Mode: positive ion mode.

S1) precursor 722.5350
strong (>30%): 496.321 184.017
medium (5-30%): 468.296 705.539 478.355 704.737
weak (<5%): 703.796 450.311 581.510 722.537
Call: Tentative composition C38H77NO9P+. A better scan would help confirm this. Some main peaks are unassigned, so the spectrum may be mixed. It comes off at 832 s.

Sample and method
Sample origin: Homo sapiens
Instrument: LTQ Orbitrap Velos
Material: cells
Strain: HEK293T-ACE2
Treatment: mock infection
Time: 24 h
Study: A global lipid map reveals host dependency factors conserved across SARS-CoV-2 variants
